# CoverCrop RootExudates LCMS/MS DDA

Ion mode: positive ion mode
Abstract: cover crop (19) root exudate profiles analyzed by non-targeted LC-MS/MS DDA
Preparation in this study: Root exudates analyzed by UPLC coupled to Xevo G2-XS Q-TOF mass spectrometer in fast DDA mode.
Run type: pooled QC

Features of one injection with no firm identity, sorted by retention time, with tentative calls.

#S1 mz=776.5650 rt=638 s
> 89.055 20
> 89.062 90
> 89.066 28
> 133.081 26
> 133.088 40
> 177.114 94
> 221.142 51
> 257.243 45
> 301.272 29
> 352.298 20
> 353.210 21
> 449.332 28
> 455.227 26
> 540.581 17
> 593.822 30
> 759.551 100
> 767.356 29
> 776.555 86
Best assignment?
Best ion formula, uncertain: C38H82NO14+. This scan alone may not settle the call.

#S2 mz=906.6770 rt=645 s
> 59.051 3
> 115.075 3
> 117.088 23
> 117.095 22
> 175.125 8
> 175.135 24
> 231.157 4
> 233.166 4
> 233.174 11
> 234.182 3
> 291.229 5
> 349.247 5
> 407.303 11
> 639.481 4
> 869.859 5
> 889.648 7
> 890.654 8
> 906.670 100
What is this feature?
Best ion formula, uncertain: C45H96NO16+. This ion alone may not settle the call.

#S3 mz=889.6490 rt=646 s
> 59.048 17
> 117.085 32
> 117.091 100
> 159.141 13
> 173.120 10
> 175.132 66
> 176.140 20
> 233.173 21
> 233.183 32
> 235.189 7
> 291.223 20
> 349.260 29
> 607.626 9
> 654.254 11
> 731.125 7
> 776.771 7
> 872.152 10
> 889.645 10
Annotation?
Tentatively CC(O)COC(C)COC(C)COC(C)COC(C)COC(C)COC(C)COC(C)COC(C)COC(C)COC(C)COC(C)COC(C)COC(C)COC(C)CO (C45H92O16, [M+H]+). This scan alone may not settle the call. (p = 0.66).
Chance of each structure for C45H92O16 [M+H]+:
CC(O)COC(C)COC(C)COC(C)COC(C)COC(C)COC(C)COC(C)COC(C)COC(C)COC(C)COC(C)COC(C)COC(C)COC(C)CO, p=66%
something else, p=34%
Peak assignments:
m/z 889.645 C45H93O16+ (precursor)
m/z 349.260 C18H37O6+
m/z 233.173 C12H25O4+
m/z 175.132 C9H19O3+
m/z 117.091 C6H13O2+
m/z 59.048 C3H7O+

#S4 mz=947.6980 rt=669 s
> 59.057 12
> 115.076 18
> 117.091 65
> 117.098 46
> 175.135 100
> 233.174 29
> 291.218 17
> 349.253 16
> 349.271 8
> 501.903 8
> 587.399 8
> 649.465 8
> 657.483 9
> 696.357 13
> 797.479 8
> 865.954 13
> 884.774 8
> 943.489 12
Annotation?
Best ion formula, uncertain: C48H99O17+. This scan alone may not settle the call. Much of the strong signal is not assigned to this ion.

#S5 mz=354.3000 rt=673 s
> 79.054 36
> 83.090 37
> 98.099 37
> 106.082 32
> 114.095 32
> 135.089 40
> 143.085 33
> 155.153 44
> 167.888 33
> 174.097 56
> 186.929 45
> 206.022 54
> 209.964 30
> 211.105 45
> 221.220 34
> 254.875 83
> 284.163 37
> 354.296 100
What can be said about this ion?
Best ion formula, uncertain: C21H40NO3+. This scan alone may not settle the call.

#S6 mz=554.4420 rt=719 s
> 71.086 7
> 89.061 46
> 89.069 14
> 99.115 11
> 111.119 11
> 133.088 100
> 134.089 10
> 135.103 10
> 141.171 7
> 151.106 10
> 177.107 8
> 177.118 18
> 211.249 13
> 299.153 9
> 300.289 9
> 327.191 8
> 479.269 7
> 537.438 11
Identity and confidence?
Best ion formula, uncertain: C32H60NO6+. (p = 0.57).
Peak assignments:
m/z 300.289 C18H38NO2+
m/z 135.103 C6H15O3+
m/z 71.086 C5H11+

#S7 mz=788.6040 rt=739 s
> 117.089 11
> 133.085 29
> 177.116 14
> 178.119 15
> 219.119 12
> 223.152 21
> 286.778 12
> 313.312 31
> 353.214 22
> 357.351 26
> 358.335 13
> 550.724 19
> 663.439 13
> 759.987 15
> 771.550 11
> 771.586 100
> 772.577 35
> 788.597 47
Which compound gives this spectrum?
Best ion formula, uncertain: C40H86NO13+. This scan alone may not settle the call. (p = 0.89).
Peak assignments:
m/z 772.577 C39H82NO13+ loss of CH4
m/z 771.586 C40H83O13+ loss of NH3
m/z 357.351 C26H45+
m/z 313.312 C20H41O2+
m/z 223.152 C10H23O5+
m/z 219.119 C17H15+
m/z 133.085 C6H13O3+

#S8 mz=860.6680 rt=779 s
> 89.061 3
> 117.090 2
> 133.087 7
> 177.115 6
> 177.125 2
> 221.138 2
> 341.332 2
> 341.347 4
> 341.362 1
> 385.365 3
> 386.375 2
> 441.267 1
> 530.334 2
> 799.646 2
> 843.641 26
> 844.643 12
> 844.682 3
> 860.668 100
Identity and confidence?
Best ion formula, uncertain: C44H94NO14+. This scan alone may not settle the call. (p = 0.72).
Peak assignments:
m/z 860.668 C44H94NO14+ (precursor)
m/z 843.641 C44H91O14+ loss of NH3
m/z 385.365 C24H49O3+
m/z 221.138 C10H21O5+
m/z 133.087 C6H13O3+
m/z 117.090 C6H13O2+
m/z 89.061 C4H9O2+

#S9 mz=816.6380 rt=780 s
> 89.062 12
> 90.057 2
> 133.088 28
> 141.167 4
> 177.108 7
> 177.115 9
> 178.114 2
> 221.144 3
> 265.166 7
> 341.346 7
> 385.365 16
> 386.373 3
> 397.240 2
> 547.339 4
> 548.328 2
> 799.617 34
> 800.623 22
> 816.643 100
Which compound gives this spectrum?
Best ion formula, uncertain: C42H90NO13+. (p = 0.57).
Peak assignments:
m/z 816.643 C42H90NO13+ (precursor)
m/z 799.617 C42H87O13+ loss of NH3
m/z 548.328 C23H50NO13+
m/z 385.365 C24H49O3+
m/z 265.166 C12H25O6+

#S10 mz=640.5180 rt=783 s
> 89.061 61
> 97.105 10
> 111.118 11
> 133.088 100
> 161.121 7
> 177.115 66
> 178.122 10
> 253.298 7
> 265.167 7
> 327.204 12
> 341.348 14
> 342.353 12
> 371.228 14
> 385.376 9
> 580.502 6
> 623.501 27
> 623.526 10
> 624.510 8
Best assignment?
Best ion formula, uncertain: C37H70NO7+. (p = 0.54).
Peak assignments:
m/z 178.122 C11H16NO+
m/z 111.118 C8H15+

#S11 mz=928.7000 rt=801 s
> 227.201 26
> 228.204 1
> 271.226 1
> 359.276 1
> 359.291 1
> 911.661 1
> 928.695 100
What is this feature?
Likely formula C48H94O15 ([M+NH4]+, ion C48H98NO15+). (p = 0.71).
Chance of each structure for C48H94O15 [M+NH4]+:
CCCCCCCCCCCC(=O)OCCOCCOCCOCCOCCOCCOCCOCCOCCOCCOCCOCCOC(=O)CCCCCCCCCCC, p=41%
something else, p=59%
Peak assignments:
m/z 928.695 C48H98NO15+ (precursor)
m/z 271.226 C16H31O3+
m/z 227.201 C14H27O2+

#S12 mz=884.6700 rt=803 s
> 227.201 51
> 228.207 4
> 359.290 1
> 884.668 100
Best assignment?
[M+NH4]+ of C46H90O14; probably CCCCCCCCCCCC(=O)OCCOCCOCCOCCOCCOCCOCCOCCOCCOCCOCCOC(=O)CCCCCCCCCCC or a near isomer. This scan alone may not settle the call. (p = 0.74).
Chance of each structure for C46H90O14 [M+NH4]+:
CCCCCCCCCCCC(=O)OCCOCCOCCOCCOCCOCCOCCOCCOCCOCCOCCOC(=O)CCCCCCCCCCC, p=74%
something else, p=26%
Peak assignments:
m/z 884.668 C46H94NO14+ (precursor)
m/z 227.201 C14H27O2+

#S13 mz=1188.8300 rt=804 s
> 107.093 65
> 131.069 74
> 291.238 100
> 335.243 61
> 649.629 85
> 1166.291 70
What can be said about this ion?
Best ion formula, uncertain: C61H110N11O12+. (p = 0.52).
Chance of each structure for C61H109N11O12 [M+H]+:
Cyclosporin B, CC=CCC(C)C(O)C1C(=O)NC(C)C(=O)N(C)CC(=O)N(C)C(CC(C)C)C(=O)NC(C(C)C)C(=O)N(C)C(CC(C)C)C(=O)NC(C)C(=O)NC(C)C(=O)N(C)C(CC(C)C)C(=O)N(C)C(CC(C)C)C(=O)N(C)C(C(C)C)C(=O)N1C, p=16%
cyclosporin A metabolite M21, CC=CCC(C)C(O)C1C(=O)NC(CC)C(=O)N(C)CC(=O)NC(CC(C)C)C(=O)NC(C(C)C)C(=O)N(C)C(CC(C)C)C(=O)NC(C)C(=O)NC(C)C(=O)N(C)C(CC(C)C)C(=O)N(C)C(CC(C)C)C(=O)N(C)C(C(C)C)C(=O)N1C, p=5%
Cyclosporin E, CC=CCC(C)C(O)C1C(=O)NC(CC)C(=O)N(C)CC(=O)N(C)C(CC(C)C)C(=O)NC(C(C)C)C(=O)N(C)C(CC(C)C)C(=O)NC(C)C(=O)NC(C)C(=O)N(C)C(CC(C)C)C(=O)N(C)C(CC(C)C)C(=O)NC(C(C)C)C(=O)N1C, p=4%
something else, p=75%
Peak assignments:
m/z 131.069 C6H11O3+

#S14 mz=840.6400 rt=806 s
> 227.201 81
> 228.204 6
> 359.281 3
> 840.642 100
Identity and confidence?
[M+NH4]+ of C44H86O13; probably CCCCCCCCCCCC(=O)OCCOCCOCCOCCOCCOCCOCCOCCOCCOCCOC(=O)CCCCCCCCCCC or a near isomer. (p = 0.79).
Chance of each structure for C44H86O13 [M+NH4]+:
CCCCCCCCCCCC(=O)OCCOCCOCCOCCOCCOCCOCCOCCOCCOCCOC(=O)CCCCCCCCCCC, p=79%
something else, p=21%
Peak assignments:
m/z 840.642 C44H90NO13+ (precursor)
m/z 227.201 C14H27O2+

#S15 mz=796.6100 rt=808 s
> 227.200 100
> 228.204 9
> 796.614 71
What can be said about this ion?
[M+NH4]+ of C42H82O12; probably CCCCCCCCCCCC(=O)OCCOCCOCCOCCOCCOCCOCCOCCOCCOC(=O)CCCCCCCCCCC or a near isomer. Class: Glycerolipids. (p = 0.76).
Chance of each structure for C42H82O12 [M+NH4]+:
CCCCCCCCCCCC(=O)OCCOCCOCCOCCOCCOCCOCCOCCOCCOC(=O)CCCCCCCCCCC, p=76%
something else, p=24%
Peak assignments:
m/z 796.614 C42H86NO12+ (precursor)
m/z 227.200 C14H27O2+
